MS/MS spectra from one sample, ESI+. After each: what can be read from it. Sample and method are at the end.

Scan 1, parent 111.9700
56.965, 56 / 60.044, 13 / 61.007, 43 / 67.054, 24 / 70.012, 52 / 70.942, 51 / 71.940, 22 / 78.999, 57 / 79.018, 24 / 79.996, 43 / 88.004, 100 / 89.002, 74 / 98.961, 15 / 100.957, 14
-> No confident match or formula. Elutes at 0.3 min.

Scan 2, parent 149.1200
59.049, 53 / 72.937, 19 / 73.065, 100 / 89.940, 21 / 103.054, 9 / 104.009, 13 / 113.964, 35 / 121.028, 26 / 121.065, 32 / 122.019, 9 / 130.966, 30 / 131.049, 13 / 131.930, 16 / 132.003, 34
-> No confident match or formula. Elutes at 0.3 min.

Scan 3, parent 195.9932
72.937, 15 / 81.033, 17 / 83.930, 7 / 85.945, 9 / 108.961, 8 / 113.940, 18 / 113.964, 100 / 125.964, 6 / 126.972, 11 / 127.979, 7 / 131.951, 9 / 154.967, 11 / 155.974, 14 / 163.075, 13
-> Likely inorganic or metal-containing ion. Elutes at 0.3 min.

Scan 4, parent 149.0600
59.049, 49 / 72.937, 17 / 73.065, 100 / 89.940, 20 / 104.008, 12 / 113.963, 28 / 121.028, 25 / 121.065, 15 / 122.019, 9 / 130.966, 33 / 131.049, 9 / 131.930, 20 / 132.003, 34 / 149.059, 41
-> Composition C9H9O2+; not identified further. Elutes at 0.3 min.

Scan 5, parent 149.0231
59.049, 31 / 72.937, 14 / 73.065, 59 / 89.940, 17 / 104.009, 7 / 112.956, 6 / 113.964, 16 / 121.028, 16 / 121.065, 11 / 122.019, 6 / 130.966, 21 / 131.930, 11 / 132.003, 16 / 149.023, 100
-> Best ion formula, uncertain: C8H5O3+. This scan alone may not settle the call. Much of the strong signal is not assigned to this ion. Elutes at 0.4 min.

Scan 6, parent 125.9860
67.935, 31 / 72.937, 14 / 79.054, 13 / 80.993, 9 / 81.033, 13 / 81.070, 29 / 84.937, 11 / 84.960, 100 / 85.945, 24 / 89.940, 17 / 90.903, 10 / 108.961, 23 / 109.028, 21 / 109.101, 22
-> Unassigned. Elutes at 0.4 min.

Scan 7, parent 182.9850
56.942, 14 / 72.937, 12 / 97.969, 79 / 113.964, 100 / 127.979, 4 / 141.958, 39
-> Likely inorganic or metal-containing ion. Elutes at 0.4 min.

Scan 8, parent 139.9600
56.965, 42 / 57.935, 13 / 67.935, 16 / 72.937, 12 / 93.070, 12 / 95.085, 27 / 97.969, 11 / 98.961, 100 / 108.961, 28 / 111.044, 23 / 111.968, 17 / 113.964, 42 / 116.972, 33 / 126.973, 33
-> Likely inorganic or metal-containing ion. Elutes at 0.3 min.

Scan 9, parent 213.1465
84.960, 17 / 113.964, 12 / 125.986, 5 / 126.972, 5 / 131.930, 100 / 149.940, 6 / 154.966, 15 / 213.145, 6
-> Likely inorganic or metal-containing ion. Elutes at 0.3 min.

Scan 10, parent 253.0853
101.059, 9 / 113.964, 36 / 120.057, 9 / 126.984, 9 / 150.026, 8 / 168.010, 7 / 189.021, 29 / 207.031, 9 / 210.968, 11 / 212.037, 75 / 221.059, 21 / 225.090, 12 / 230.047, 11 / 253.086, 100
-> Best ion formula, uncertain: C16H13O3+. This spectrum alone may not be enough to confirm it. Much of the strong signal is not assigned to this ion. Elutes at 0.3 min.

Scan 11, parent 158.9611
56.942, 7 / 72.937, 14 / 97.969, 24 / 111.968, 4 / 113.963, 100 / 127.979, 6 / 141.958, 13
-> Likely inorganic or metal-containing ion. Elutes at 0.3 min.

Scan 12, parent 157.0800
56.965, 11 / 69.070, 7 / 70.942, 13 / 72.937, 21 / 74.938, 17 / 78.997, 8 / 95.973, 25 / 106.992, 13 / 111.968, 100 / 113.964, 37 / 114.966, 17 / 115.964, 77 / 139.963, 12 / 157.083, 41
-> Fragments with one fitting formula: 69.070 C5H9+. Elutes at 0.4 min.

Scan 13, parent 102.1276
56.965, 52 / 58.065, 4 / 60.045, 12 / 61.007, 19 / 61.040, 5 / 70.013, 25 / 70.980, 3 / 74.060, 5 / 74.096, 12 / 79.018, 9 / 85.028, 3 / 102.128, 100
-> Composition C6H16N+; not identified further. Elutes at 0.3 min.

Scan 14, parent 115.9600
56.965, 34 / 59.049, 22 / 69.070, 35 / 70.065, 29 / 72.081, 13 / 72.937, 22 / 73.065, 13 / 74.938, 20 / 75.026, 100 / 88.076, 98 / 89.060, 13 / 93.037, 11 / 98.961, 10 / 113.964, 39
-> Not annotated. Elutes at 0.4 min.

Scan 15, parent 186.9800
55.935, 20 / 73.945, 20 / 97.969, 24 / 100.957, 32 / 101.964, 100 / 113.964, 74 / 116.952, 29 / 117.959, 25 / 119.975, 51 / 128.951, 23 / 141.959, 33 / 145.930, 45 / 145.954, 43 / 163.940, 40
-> Likely inorganic or metal-containing ion. Elutes at 0.3 min.

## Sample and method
Listed for the study as a whole: Bacteria, Fungi
Instrument: Q Exactive Plus
This injection: material: wood shavings extract; method: reverse phase LC-MS/MS, Q Exactive Plus
Data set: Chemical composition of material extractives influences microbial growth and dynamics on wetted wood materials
Tags: metabolomics, built environment, wood
